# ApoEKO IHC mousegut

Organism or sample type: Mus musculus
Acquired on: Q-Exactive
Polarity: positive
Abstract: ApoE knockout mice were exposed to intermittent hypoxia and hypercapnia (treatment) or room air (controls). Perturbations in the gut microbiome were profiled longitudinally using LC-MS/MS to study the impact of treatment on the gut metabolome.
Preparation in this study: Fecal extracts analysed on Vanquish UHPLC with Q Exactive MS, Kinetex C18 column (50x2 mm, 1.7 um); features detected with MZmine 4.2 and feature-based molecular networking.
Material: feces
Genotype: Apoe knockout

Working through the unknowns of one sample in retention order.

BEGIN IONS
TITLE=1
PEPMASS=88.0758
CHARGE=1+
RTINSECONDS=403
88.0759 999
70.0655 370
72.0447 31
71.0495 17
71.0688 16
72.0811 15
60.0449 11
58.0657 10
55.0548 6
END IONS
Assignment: Ion formula C4H10NO+; adduct and structure open. This scan alone may not settle the call.
Fragment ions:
- 70.0655: C4H8N+ (H2O lost)
- 71.0495: C4H7O+ (NH3 lost)
- 72.0447: C3H6NO+ (CH4 lost)
- 88.0759: C4H10NO+ (precursor)

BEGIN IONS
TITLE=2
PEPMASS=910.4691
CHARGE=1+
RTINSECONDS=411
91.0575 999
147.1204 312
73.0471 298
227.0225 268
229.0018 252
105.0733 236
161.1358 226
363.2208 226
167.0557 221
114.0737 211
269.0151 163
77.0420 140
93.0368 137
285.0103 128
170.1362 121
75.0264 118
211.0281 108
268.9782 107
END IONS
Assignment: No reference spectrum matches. No formula scored well.

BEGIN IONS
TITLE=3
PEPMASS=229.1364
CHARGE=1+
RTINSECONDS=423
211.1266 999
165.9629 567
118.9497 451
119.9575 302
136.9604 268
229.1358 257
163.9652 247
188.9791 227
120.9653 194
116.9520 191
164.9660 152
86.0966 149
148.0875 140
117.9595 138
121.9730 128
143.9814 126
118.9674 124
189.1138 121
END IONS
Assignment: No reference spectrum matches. No formula scored well. Precursor loses H2O to 211.1266. Fragments with one fitting formula: 86.0966 C5H12N+.

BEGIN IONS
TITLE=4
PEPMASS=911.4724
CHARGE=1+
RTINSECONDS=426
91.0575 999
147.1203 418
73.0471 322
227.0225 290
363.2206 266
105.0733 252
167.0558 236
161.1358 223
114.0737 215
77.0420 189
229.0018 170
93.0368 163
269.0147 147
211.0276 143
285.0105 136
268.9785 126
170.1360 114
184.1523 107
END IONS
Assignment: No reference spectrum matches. No formula scored well.

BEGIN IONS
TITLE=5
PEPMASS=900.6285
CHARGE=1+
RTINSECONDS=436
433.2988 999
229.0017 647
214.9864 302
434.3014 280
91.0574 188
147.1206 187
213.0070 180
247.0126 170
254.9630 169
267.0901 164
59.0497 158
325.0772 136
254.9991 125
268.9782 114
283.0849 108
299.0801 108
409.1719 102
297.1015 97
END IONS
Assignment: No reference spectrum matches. No formula scored well. Fragments with one fitting formula: 59.0497 C3H7O+.

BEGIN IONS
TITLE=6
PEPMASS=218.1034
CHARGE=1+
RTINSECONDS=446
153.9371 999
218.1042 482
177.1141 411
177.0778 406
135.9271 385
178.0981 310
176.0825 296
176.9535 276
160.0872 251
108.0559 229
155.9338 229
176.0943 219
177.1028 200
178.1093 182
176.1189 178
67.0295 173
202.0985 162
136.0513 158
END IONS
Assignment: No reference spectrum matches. No formula scored well. Precursor loses C2H2O to 176.0943. Fragments with one fitting formula: 160.0872 C9H10N3+, 108.0559 C5H6N3+, 67.0295 C3H3N2+.

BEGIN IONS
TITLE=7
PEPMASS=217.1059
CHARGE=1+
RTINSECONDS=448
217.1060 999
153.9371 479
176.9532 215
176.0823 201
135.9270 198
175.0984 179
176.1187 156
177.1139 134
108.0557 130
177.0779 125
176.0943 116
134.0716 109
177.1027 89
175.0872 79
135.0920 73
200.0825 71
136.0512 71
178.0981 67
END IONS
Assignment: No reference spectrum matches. No formula scored well. Fragments with one fitting formula: 135.0920 C8H11N2+, 134.0716 C7H8N3+, 108.0557 C5H6N3+.

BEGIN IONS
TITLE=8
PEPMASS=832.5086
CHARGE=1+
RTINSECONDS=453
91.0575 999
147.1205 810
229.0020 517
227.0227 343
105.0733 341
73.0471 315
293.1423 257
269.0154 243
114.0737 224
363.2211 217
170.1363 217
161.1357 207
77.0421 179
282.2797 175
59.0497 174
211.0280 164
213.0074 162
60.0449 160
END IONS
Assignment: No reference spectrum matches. No formula scored well. Fragments with one fitting formula: 60.0449 C2H6NO+, 59.0497 C3H7O+.

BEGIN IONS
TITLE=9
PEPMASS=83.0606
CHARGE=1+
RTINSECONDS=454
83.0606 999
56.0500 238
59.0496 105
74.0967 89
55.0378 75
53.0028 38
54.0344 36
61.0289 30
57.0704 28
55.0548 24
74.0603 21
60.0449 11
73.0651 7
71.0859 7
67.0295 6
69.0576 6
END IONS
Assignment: Likely formula C4H6N2 ([M+H]+, ion C4H7N2+).

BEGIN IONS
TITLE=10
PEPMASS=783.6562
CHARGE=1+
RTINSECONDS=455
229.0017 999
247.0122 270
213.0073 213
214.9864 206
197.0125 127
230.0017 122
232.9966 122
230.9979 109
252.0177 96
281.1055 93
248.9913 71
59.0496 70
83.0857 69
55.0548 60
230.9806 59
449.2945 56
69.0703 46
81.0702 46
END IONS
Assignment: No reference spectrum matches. No formula scored well. Fragments with one fitting formula: 83.0857 C6H11+, 59.0496 C3H7O+, 55.0548 C4H7+.

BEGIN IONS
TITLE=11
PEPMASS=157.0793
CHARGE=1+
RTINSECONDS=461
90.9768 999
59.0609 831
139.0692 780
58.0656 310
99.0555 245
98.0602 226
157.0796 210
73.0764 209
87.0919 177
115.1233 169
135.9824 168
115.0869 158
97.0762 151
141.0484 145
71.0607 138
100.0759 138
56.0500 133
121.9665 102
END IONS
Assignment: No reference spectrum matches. No formula scored well. Precursor loses H2O to 139.0692. Fragments with one fitting formula: 97.0762 C5H9N2+, 73.0764 C3H9N2+, 71.0607 C3H7N2+, 59.0609 C2H7N2+, 58.0656 C3H8N+, 56.0500 C3H6N+.

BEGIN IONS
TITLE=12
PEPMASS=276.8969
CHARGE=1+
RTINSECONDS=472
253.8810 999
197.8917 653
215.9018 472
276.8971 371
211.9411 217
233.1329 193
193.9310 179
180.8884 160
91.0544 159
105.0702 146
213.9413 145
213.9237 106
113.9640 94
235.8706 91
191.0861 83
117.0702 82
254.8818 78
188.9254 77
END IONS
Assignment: Reads as inorganic or metal-containing ion.

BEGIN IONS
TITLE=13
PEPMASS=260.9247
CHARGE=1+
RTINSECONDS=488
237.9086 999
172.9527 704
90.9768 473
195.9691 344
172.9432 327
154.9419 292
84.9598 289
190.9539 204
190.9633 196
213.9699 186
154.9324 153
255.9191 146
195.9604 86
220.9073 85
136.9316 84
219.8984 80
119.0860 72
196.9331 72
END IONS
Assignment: Reads as inorganic or metal-containing ion.

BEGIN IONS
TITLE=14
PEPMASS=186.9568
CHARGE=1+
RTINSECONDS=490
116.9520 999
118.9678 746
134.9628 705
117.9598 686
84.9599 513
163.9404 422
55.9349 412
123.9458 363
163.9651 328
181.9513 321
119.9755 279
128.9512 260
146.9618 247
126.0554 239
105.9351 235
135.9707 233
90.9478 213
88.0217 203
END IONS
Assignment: Reads as inorganic or metal-containing ion.

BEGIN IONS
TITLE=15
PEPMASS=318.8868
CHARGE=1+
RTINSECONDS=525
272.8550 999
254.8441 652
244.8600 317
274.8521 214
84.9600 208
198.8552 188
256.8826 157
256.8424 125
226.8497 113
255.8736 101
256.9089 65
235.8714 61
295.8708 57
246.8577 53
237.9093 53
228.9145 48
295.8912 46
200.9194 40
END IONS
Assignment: Reads as inorganic or metal-containing ion.
